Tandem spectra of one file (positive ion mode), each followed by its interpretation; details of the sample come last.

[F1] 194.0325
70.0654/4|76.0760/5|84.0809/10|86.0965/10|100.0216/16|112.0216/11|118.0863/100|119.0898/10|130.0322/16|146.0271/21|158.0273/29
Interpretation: Composition C6H9KN3O2+; not identified further. This ion alone may not settle the call. Some main peaks are unassigned, so the spectrum may be mixed. Retention time: 0.3 min.

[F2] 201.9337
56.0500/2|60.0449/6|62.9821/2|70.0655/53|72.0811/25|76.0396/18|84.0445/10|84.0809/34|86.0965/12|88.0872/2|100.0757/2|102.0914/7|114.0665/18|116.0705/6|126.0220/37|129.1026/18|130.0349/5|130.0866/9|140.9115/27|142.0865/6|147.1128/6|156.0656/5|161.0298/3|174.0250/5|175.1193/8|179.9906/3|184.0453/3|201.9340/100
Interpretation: No confident formula. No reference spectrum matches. Retention time: 0.3 min.

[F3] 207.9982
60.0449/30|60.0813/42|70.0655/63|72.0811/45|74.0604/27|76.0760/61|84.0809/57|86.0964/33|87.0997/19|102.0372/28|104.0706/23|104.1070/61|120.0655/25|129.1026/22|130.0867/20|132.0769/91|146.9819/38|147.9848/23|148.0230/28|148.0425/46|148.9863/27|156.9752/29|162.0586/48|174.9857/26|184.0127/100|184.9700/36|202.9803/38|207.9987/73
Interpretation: Ion formula probably C5H8KNNaO4+. This ion alone may not settle the call. Some main peaks are unassigned, so the spectrum may be mixed. Retention time: 0.3 min.

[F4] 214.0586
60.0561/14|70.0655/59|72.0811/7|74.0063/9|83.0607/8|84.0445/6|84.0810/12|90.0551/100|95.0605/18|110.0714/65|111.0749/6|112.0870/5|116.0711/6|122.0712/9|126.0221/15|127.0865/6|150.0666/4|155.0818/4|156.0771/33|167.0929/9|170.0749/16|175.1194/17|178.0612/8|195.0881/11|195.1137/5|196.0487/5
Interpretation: Ion formula probably C6H13KN3O3+. A better scan would help confirm this. (p = 0.74). Retention time: 0.3 min.
Fragment ions: 196.0487 = C6H11KN3O2+ (loss of H2O); 156.0771 = C6H10N3O2+ (loss of H3KO); 127.0865 = C6H11N2O+ (loss of H2KNO2); 122.0712 = C6H8N3+ (loss of H5KO3); 116.0711 = C5H10NO2+ (loss of CH3KN2O); 112.0870 = C5H10N3+; 110.0714 = C5H8N3+; 95.0605 = C5H7N2+; 90.0551 = C3H8NO2+; 84.0810 = C5H10N+; 84.0445 = C4H6NO+; 83.0607 = C4H7N2+; 72.0811 = C4H10N+; 70.0655 = C4H8N+
Candidates for C6H13N3O3 [M+K]+, with the chance of each: 18% Citrulline, NC(=O)NCCCC(N)C(=O)O; 82% other

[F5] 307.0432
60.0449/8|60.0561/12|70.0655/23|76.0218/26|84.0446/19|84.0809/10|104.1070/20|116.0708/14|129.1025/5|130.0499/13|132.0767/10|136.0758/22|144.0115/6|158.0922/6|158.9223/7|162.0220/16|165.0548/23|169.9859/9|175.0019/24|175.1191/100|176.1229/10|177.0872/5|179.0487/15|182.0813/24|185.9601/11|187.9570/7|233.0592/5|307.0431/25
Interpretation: Neutral losses: C5H8O4 to 175.0019. By mass alone: 158.0922 C6H12N3O2+, 130.0499 C5H8NO3+, 116.0708 C5H10NO2+, 104.1070 C5H14NO+, 84.0809 C5H10N+, 84.0446 C4H6NO+, 70.0655 C4H8N+, 60.0449 C2H6NO+. Commonly read as 104.1070 (choline), 84.0446 (glutamate or glutamine fragment), 70.0655 (proline immonium), though other structures fit. No confident formula. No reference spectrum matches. Retention time: 0.3 min.

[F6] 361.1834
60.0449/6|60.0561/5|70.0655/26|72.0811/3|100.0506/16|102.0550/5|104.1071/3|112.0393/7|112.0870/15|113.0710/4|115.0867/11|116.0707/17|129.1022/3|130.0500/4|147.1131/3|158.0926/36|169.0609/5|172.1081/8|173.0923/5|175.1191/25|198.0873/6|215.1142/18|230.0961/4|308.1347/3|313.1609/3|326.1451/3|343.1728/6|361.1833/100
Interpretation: Ion formula probably C13H25N6O6+. (p = 0.69). Retention time: 0.3 min.
Fragment ions: 361.1833 = precursor; 343.1728 = C13H23N6O5+ (loss of H2O); 326.1451 = C13H20N5O5+ (loss of H2O + NH3); 313.1609 = C12H21N6O4+ (loss of CH4O2); 308.1347 = C13H18N5O4+ (loss of 2 H2O + NH3); 215.1142 = C8H15N4O3+; 198.0873 = C8H12N3O3+; 175.1191 = C6H15N4O2+; 173.0923 = C7H13N2O3+; 172.1081 = C7H14N3O2+; 169.0609 = C7H9N2O3+; 158.0926 = C6H12N3O2+; 147.1131 = C6H15N2O2+; 130.0500 = C5H8NO3+; 129.1022 = C6H13N2O+; 116.0707 = C5H10NO2+; 115.0867 = C5H11N2O+; 113.0710 = C5H9N2O+; 112.0870 = C5H10N3+; 112.0393 = C5H6NO2+; 104.1071 = C5H14NO+; 102.0550 = C4H8NO2+; 100.0506 = C3H6N3O+; 72.0811 = C4H10N+; 70.0655 = C4H8N+; 60.0449 = C2H6NO+

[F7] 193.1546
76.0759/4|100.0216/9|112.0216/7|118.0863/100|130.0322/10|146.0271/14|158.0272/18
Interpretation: Ion formula probably C8H21N2O3+. This ion alone may not settle the call. (p = 0.67). Retention time: 0.3 min.
Fragment ions: 118.0863 = C5H12NO2+ (loss of C3H9NO); 76.0759 = C3H10NO+

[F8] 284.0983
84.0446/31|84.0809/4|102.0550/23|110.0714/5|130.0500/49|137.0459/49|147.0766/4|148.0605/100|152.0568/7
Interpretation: Ion formula probably C10H14N5O5+. A better scan would help confirm this. (p = 0.71). Retention time: 0.3 min.
Fragment ions: 152.0568 = C5H6N5O+; 148.0605 = C5H10NO4+; 147.0766 = C5H11N2O3+; 137.0459 = C5H5N4O+; 130.0500 = C5H8NO3+; 110.0714 = C5H8N3+; 102.0550 = C4H8NO2+; 84.0809 = C5H10N+; 84.0446 = C4H6NO+
Candidates for C10H13N5O5 [M+H]+, with the chance of each: 10% Crotonoside, Nc1nc(O)nc2c1ncn2C1OC(CO)C(O)C1O; 4% Guanosine, Nc1nc2c(ncn2C2OC(CO)C(O)C2O)c(=O)[nH]1; 4% 7-beta-Ribofuranosylguanine, Nc1nc2ncn(C3OC(CO)C(O)C3O)c2c(=O)[nH]1; 82% other
